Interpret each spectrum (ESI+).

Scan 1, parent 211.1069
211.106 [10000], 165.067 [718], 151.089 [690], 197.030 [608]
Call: Tentative composition C8H16N2NaO3+. This ion alone may not settle the call. RT = 0.7 min

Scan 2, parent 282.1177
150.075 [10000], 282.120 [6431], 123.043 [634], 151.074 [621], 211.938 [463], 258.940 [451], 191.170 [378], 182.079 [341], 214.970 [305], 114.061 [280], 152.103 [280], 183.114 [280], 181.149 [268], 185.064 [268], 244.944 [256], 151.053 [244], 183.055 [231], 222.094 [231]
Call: Precursor loses C5H8O4 to 150.075. Composition C11H16N5O4+; not identified further. A better scan would help confirm this. RT = 0.8 min

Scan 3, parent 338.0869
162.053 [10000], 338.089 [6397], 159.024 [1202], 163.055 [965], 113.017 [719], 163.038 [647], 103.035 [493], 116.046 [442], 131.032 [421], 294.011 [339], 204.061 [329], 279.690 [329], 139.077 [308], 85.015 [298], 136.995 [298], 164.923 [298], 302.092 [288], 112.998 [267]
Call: Precursor loses C6H8O6 to 162.053. Main product ions: 163.038 C9H7O3+, 162.053 C9H8NO2+, 131.032 C5H7O4+. Tentative composition C15H16NO8+. RT = 2.2 min

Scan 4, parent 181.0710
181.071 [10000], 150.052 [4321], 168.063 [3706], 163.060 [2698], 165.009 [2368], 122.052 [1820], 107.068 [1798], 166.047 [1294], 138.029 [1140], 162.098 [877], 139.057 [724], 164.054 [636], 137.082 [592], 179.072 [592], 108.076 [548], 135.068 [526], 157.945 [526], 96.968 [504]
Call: Precursor loses H2O to 163.060, CO2 to 137.082. Formula candidates: C7H9N4O2+ (score 0.57, explains 50%). The first would be C7H8N4O2 as [M+H]+. Under C7H9N4O2+: assigned ions: 163.060 C7H7N4O+, 138.029 C5H4N3O2+, 137.082 C6H9N4+. RT = 2.6 min

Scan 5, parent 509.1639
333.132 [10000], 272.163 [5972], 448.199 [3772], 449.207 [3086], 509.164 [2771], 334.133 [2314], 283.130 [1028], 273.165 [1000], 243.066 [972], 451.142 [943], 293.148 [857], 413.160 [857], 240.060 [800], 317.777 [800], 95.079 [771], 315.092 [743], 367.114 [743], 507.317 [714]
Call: Precursor loses C6H8O6 to 333.132. Tentative composition C22H30NaO12+. This spectrum alone may not be enough to confirm it. RT = 2.8 min

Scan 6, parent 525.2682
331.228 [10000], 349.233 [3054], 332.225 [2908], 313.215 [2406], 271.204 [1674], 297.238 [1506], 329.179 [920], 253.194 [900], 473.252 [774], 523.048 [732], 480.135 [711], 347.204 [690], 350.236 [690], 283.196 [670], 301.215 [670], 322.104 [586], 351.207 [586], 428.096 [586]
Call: Precursor loses C6H8O6 to 349.233. Fragment formulas: 349.233 C21H33O4+, 331.228 C21H31O3+, 313.215 C21H29O2+. Tentative composition C27H41O10+. RT = 2.9 min.
Chance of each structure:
CC12CC(=O)C3C(CCC4CC(OC5OC(C(=O)O)C(O)C(O)C5O)CCC43C)C1CCC2C(=O)CO as [M+H]+, p=0.06
Cortolone-3-glucuronide, CC12CC(OC3OC(C(=O)O)C(O)C(O)C3O)CCC1CCC1C2C(=O)CC2(C)C1CCC2(O)C(O)CO as [M+H-H2O]+, p=0.04
other, p=0.90

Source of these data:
Source: Homo sapiens
Acquired on: maXis
Study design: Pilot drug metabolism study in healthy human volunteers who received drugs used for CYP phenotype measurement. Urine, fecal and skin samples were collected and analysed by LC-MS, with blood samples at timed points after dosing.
Sample metadata: clinical group: healthy; material: urine
Data set: DrugMetabolism
Keywords: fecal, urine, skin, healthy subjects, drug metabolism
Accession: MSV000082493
